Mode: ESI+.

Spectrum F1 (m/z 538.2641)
261.1225; 1000 C14H17N2O3+
120.0757; 788 C3H10N3O2+
262.1259; 333
96.0482; 212
151.0561; 163
285.1260; 155 C21H17O+
345.9857; 144
134.0616; 140
249.8540; 121
345.1577; 121
402.0648; 121
267.9851; 117
339.1134; 102
478.0790; 102
244.0540; 95 C8H10N3O6+
286.7492; 83
280.0914; 80 C12H14N3O5+
270.3396; 76
477.0897; 72
261.3179; 61
260.9564; 53
305.6701; 53
Ion formula probably C28H36N5O6+. Another ion of the same compound would help confirm this. Eluted at 408 s.

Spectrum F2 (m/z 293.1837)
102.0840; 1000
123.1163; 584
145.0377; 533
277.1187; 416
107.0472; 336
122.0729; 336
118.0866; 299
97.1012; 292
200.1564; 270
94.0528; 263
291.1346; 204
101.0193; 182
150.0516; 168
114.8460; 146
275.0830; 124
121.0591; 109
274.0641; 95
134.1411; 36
Low-mass fragments fit 118.0866 C5H12NO2+, 97.1012 C7H13+. Eluted at 322 s.

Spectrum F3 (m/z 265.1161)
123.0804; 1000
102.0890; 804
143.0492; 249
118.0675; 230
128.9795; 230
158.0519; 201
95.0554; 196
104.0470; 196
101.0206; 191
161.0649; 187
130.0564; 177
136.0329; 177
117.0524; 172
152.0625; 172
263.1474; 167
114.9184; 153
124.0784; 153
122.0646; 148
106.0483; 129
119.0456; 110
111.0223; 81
Low-mass fragments fit 117.0524 C5H9O3+, 106.0483 C3H8NO3+. Eluted at 301 s.

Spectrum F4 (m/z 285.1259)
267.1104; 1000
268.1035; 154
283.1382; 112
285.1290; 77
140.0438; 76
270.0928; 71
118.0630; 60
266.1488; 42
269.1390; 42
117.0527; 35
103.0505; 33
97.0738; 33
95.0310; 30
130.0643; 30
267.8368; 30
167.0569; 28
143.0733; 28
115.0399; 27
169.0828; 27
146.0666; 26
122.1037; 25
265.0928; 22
Tentative formulas, best first: C16H17N2O3+ (score 0.10, explains 53%). Eluted at 484 s.

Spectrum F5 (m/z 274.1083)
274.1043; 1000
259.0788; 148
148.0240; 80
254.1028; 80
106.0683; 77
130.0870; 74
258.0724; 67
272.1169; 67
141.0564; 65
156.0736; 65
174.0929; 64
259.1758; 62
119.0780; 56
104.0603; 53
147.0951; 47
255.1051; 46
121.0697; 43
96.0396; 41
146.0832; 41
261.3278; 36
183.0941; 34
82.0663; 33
Precursor loses HF to 254.1028. Low-mass fragments fit 82.0663 C5H8N+. Eluted at 593 s.

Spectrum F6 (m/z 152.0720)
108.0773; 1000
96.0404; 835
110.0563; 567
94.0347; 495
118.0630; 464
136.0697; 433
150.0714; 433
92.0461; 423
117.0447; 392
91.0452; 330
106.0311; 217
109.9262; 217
Ion formula probably C8H10NO2+. This scan alone may not settle the call. Some main peaks are unassigned, so the spectrum may be mixed. Eluted at 163 s.

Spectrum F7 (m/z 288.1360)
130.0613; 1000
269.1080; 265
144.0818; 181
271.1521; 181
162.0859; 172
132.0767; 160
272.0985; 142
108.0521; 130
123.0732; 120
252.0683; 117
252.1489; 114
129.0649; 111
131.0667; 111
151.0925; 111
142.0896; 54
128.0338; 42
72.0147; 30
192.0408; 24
Tentative formulas, best first: C15H18N3O3+ (score 0.63, explains 65%). The first would be C15H17N3O3 as [M+H]+. If C15H18N3O3+: fragment formulas: 272.0985 C14H14N3O3+, 162.0859 C5H12N3O3+, 144.0818 C10H10N+, 132.0767 C4H10N3O2+, 130.0613 C4H8N3O2+, 129.0649 C5H9N2O2+, 128.0338 C5H6NO3+. Eluted at 404 s.

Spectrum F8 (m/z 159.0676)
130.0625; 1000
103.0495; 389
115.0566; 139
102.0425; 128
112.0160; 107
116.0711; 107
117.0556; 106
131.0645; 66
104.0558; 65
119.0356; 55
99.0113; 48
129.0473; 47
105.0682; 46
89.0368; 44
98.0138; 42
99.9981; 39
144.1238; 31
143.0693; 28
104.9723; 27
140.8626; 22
Precursor loses C2H2O to 117.0556. Eluted at 247 s.

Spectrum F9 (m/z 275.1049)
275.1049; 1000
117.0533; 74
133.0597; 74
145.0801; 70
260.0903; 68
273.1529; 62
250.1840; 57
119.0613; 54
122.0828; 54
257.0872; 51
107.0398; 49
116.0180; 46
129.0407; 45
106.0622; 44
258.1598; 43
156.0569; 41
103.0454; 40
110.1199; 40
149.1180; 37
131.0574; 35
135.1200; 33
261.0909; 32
Low-mass fragments fit 117.0533 C5H9O3+. Eluted at 661 s.

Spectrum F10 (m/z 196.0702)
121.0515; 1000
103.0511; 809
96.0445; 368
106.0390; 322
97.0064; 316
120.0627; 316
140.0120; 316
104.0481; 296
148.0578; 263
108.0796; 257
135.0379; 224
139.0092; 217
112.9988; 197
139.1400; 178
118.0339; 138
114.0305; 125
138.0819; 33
Tentative formulas, best first: C8H10N3O3+ (score 0.16, explains 54%). Eluted at 677 s.

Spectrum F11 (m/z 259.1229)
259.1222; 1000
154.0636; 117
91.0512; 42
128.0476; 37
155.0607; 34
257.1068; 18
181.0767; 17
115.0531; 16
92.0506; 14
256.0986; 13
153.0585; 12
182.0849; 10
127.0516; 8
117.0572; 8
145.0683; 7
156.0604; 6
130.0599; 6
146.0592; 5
Precursor loses C6H6 to 181.0767. Tentative formulas, best first: C10H19N4O2S+ (score 0.48, explains 96%). Eluted at 630 s.

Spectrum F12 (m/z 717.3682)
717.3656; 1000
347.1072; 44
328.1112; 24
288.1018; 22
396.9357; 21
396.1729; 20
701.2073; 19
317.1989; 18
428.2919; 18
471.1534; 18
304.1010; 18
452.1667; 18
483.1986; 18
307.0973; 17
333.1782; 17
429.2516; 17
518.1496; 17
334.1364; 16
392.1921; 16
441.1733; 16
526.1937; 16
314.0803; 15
No confident match or formula. Eluted at 545 s.

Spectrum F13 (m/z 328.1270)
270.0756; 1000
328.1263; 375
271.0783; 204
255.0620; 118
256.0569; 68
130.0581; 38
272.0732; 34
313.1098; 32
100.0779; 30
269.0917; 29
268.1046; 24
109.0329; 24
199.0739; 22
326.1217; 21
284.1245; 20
Tentative formulas, best first: C17H18N3O4+ (score 0.23, explains 58%). Eluted at 524 s.

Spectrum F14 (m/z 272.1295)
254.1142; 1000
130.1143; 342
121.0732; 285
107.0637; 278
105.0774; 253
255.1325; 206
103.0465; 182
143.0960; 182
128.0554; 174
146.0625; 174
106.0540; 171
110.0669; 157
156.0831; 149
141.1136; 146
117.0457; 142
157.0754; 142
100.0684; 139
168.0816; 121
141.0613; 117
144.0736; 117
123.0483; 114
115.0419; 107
Ion formula probably C16H18NO3+. Some main peaks are unassigned, so the spectrum may be mixed. Eluted at 711 s.

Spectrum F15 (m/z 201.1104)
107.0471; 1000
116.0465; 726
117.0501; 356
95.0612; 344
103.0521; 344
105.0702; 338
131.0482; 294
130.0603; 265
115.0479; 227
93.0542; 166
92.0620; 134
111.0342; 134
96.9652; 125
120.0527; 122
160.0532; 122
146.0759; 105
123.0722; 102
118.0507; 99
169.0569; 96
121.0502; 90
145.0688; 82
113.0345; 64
Low-mass fragments fit 95.0612 C5H7N2+. Eluted at 603 s.

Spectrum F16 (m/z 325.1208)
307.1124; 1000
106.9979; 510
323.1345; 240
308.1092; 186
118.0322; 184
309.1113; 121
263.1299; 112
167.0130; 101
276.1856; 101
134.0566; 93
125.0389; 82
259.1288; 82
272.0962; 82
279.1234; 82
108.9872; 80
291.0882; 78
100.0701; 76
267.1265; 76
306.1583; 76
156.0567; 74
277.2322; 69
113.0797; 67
Tentative formulas, best first: C15H21N2O4S+ (score 0.14, explains 60%). Eluted at 546 s.

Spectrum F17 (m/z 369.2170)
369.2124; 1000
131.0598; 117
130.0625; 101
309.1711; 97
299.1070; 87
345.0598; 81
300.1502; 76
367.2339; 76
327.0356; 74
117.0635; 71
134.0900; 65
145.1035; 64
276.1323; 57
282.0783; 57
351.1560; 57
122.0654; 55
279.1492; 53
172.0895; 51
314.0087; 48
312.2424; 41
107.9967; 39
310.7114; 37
Ion formula probably C22H29N2O3+. Eluted at 633 s.

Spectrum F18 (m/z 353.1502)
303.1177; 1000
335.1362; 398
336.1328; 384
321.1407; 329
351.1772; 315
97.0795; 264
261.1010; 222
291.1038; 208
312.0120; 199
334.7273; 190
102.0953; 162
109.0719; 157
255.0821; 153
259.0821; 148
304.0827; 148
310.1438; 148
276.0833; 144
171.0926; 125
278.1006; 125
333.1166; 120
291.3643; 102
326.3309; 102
Ion formula probably C20H21N2O4+. Some main peaks are unassigned, so the spectrum may be mixed. Eluted at 578 s.

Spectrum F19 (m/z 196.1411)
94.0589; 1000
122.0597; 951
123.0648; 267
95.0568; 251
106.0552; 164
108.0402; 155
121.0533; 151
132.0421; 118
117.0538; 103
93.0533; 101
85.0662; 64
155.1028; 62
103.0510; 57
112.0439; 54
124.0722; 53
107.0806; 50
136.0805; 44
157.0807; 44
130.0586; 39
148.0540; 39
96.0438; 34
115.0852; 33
Unassigned. Eluted at 421 s.

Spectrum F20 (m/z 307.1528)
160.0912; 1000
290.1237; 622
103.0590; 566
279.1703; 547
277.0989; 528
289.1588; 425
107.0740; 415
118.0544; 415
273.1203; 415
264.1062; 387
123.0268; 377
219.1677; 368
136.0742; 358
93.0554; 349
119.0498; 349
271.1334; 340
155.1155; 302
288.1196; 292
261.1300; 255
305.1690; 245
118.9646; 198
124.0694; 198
Precursor loses NH3 to 290.1237. Tentative formulas, best first: C13H27N2O2S2+ (score 0.09, explains 66%). Eluted at 451 s.

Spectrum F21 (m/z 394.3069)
394.3094; 1000 C27H40NO+ precursor
379.2824; 178
380.2893; 51 C26H38NO+ (loss of CH2)
98.0956; 37 C6H12N+
378.2734; 21 C26H36NO+ (loss of CH4)
351.2955; 16
366.3029; 14
150.1281; 9 C10H16N+
392.2893; 8
334.2371; 7
365.2635; 6
392.4026; 6
Ion formula probably C27H40NO+. Eluted at 711 s.
Ranked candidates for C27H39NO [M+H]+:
- CC1CCC2C(C)C3C(CC4C5CCC6=CC(=O)C=CC6(C)C5CCC43C)N2C1 (in silico) (16%)
- not listed (84%)

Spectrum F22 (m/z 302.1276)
130.0648; 1000 C9H8N+
283.1069; 747
284.1072; 190
158.0585; 171 C10H8NO+
103.0511; 109
122.0661; 88
129.0465; 87
159.0549; 77 C9H7N2O+
285.1061; 69
300.1425; 69
145.0823; 59
268.1374; 56
113.0551; 54
265.0957; 48
270.1359; 48
161.0300; 46
269.0811; 44
117.0514; 43
104.0495; 41 C7H6N+
91.0455; 40
107.0688; 40
97.0714; 39
Ion formula C19H16N3O+; adduct and structure open. This scan alone may not settle the call. Eluted at 457 s.

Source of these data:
Organism or sample type: Bacteria (unidentified marine isolate)
Mass spectrometer: micrOTOF-Q II
Material: bacterial culture extract
Method: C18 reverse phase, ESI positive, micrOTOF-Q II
Medium: A1 liquid medium
Insecticidal activity class: C
Extract: ethyl acetate
Project: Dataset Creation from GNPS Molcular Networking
